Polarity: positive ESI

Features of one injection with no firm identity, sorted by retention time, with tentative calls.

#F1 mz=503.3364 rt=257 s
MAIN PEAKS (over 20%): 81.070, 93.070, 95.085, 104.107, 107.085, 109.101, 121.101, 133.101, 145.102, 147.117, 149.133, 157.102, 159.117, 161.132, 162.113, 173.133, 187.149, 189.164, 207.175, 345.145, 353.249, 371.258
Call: By mass alone: 149.133 C11H17+, 104.107 C5H14NO+, 95.085 C7H11+. Commonly read as 104.107 (choline), though other structures fit. Formula: undetermined. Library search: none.

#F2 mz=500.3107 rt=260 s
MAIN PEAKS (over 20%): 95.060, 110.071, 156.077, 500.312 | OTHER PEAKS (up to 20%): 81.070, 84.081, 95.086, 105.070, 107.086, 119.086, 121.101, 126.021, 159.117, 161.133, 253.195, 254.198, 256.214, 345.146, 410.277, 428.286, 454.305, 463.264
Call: Precursor loses CH2O2 to 454.305. By mass alone: 156.077 C6H10N3O2+, 110.071 C5H8N3+, 95.060 C5H7N2+. Commonly read as 110.071 (histidine immonium), though other structures fit. Tentative formulas, best first: C28H42N3O5+ (score 0.30, explains 95%). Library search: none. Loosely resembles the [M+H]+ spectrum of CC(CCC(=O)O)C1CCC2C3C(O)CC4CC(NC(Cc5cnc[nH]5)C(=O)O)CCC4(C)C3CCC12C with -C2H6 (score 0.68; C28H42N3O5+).

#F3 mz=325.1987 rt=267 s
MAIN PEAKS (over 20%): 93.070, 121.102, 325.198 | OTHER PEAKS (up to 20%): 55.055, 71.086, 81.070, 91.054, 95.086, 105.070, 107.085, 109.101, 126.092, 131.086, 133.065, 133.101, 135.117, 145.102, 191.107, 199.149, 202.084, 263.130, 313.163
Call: C16H30NaO5+; most likely C16H30O5 as [M+Na]+. No structure assigned. Another ion of the same compound would help confirm this. Estimated probability 0.90.

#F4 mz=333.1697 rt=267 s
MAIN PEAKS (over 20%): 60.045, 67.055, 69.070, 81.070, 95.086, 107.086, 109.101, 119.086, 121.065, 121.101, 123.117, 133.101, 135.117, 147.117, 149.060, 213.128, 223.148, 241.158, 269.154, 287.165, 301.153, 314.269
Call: Precursor loses CH2O2 to 287.165, CH2O2 + H2O to 269.154. C19H25O5+; most likely C19H24O5 as [M+H]+. No structure assigned. Estimated probability 0.82.
Candidates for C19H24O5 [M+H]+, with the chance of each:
  9% Gibberellin A4, C=C1CC23CC1CCC2C12CCC(O)C(C)(C(=O)O1)C2C3C(=O)O
  4% CC12CCCC3(COC1=O)C2C(C(=O)O)C12CC(=O)C(CCC13)C2
  87% something else

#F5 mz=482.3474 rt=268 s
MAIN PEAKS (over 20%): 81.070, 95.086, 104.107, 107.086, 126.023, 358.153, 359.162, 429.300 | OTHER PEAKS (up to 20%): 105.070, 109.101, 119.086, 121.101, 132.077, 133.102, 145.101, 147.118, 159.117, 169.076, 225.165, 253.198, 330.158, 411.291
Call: Best ion formula, uncertain: C27H48NO6+. Class: Steroids and steroid derivatives. This scan alone may not settle the call. Estimated probability 0.87.

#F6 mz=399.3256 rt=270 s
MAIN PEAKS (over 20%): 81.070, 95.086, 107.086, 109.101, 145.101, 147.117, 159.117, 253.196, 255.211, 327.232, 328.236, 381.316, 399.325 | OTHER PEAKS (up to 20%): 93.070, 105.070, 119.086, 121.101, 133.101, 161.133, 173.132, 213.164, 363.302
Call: Precursor loses H2O to 381.316. By mass alone: 145.101 C11H13+, 109.101 C8H13+, 81.070 C6H9+. Formula: undetermined. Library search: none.

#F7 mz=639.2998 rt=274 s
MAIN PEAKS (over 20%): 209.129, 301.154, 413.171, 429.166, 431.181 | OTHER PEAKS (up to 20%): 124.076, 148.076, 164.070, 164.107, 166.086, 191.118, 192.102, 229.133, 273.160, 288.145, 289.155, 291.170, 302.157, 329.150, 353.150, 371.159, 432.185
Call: By mass alone: 164.107 C10H14NO+, 124.076 C7H10NO+. Formula: undetermined. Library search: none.

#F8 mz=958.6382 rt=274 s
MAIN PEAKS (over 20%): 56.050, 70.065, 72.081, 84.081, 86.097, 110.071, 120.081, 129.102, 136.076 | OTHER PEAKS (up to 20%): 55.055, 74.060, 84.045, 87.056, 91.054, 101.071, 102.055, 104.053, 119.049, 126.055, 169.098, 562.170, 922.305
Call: By mass alone: 136.076 C8H10NO+, 86.097 C5H12N+, 70.065 C4H8N+. Commonly read as 136.076 (tyrosine immonium), 86.097 (leucine or isoleucine immonium), 70.065 (proline immonium), though other structures fit. Formula: undetermined. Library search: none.

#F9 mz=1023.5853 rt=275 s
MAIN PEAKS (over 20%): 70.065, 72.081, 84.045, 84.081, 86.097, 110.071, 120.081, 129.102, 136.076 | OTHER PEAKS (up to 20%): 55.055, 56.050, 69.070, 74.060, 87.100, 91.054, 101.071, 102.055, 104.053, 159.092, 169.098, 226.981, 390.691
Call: By mass alone: 86.097 C5H12N+, 72.081 C4H10N+, 70.065 C4H8N+. Commonly read as 86.097 (leucine or isoleucine immonium), 70.065 (proline immonium), though other structures fit. Formula: undetermined. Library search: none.

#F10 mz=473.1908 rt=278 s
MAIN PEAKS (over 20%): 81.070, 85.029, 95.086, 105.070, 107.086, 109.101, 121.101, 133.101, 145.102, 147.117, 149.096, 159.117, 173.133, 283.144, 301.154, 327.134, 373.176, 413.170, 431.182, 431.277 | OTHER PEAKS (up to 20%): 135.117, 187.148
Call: Precursor loses C2H2O to 431.182, C2H4O2 to 413.170, C6H10O4 to 327.134. By mass alone: 145.102 C11H13+, 133.101 C10H13+, 85.029 C4H5O2+. Formula: undetermined. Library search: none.

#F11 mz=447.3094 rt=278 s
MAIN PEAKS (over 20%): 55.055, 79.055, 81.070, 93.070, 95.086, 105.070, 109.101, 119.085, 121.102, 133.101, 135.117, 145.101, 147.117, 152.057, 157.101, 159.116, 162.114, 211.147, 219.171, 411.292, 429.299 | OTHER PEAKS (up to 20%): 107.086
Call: Precursor loses H2O to 429.299. Main product ions: 429.299 C27H41O4+, 95.086 C7H11+. Best ion formula, uncertain: C27H43O5+. Estimated probability 0.88.

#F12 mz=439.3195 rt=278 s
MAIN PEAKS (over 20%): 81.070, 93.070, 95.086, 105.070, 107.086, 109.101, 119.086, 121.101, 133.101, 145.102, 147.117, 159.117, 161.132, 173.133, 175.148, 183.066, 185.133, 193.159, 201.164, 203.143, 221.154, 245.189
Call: Fragments: 107.086 C8H11+, 95.086 C7H11+. Best ion formula, uncertain: C29H43O3+. Estimated probability 0.74.

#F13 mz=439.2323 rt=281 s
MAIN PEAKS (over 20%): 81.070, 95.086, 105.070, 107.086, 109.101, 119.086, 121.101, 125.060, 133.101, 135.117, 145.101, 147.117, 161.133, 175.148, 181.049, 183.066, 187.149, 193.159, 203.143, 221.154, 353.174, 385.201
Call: Precursor loses 3 H2O to 385.201. Fragments: 203.143 C14H19O+, 147.117 C11H15+, 133.101 C10H13+, 95.086 C7H11+. C23H35O8+; most likely C23H34O8 as [M+H]+. No structure assigned. Estimated probability 0.74.

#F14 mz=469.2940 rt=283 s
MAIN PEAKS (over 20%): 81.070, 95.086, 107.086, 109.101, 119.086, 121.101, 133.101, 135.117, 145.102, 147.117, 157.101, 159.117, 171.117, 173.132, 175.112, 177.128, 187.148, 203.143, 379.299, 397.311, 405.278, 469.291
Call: Precursor loses CH2O2 + H2O to 405.278. Best ion formula, uncertain: C27H42NaO5+. Another ion of the same compound would help confirm this. Estimated probability 0.78.

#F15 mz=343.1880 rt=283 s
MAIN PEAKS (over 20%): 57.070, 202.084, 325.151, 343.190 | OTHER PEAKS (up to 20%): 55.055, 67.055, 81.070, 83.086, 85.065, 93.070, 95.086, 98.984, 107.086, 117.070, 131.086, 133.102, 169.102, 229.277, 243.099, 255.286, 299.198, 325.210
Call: Precursor loses CO2 to 299.198. C14H32O7P+; most likely C14H31O7P as [M+H]+. No structure assigned. This scan alone may not settle the call. Estimated probability 0.84.
Candidates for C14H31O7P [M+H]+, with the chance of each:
  41% bis(2-butoxyethyl) 2-hydroxyethyl phosphate, CCCCOCCOP(=O)(OCCO)OCCOCCCC
  3% CCCCOCCOCCOP(=O)(O)OCCOCCCC (in silico)
  56% something else

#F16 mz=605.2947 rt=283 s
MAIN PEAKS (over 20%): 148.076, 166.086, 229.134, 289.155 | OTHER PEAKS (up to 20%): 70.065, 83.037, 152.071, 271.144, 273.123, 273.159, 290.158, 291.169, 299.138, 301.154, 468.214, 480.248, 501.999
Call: C33H41N4O7+; most likely C33H40N4O7 as [M+H]+. No structure assigned. Class: Tetrapyrroles and derivatives. Estimated probability 0.73.

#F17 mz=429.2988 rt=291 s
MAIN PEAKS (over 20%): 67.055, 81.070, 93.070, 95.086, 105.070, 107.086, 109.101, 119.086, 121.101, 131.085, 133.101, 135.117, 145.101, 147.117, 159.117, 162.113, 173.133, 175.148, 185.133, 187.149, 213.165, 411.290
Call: Precursor loses H2O to 411.290. Peaks explained: 411.290 C27H39O3+, 159.117 C12H15+, 147.117 C11H15+, 109.101 C8H13+, 107.086 C8H11+, 95.086 C7H11+. Ion formula C27H41O4+; adduct and structure open. Estimated probability 1.00.

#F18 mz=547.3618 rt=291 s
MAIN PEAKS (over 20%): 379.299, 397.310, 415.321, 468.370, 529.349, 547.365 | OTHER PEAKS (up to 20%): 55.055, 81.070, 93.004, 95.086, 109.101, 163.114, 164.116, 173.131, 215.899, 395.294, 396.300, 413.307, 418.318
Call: Precursor loses C5H8O4 to 415.321. By mass alone: 109.101 C8H13+, 95.086 C7H11+, 81.070 C6H9+. Formula: undetermined. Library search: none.

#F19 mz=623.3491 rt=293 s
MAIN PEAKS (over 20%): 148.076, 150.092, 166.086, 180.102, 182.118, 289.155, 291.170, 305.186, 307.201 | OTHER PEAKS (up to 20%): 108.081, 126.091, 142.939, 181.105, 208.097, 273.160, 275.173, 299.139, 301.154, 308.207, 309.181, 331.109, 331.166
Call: By mass alone: 150.092 C9H12NO+, 126.091 C7H12NO+, 108.081 C7H10N+. Tentative formulas, best first: C27H51N4O12+ (score 0.12, explains 94%). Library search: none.

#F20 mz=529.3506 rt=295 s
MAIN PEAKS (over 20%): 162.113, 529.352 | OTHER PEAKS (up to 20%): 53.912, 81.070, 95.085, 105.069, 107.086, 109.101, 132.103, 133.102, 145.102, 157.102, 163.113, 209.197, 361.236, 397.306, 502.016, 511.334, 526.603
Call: By mass alone: 162.113 C7H16NO3+, 109.101 C8H13+, 81.070 C6H9+. Formula: undetermined. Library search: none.

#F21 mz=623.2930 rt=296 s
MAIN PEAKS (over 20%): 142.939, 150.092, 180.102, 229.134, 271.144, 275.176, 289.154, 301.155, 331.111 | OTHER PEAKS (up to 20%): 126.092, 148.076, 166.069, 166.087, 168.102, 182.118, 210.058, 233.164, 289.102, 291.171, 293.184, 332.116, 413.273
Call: Fragments: 289.154 C16H21N2O3+, 275.176 C16H23N2O2+, 229.134 C14H17N2O+, 150.092 C9H12NO+. Best ion formula, uncertain: C33H43N4O6S+. Estimated probability 0.65.

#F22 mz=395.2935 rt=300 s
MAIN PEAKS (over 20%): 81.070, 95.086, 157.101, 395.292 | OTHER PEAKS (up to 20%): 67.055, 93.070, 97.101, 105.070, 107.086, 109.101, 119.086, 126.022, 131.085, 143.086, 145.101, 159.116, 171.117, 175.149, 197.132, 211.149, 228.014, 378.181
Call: By mass alone: 157.101 C12H13+, 95.086 C7H11+, 81.070 C6H9+. Tentative formulas, best first: C27H39O2+ (score 0.42, explains 83%). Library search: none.
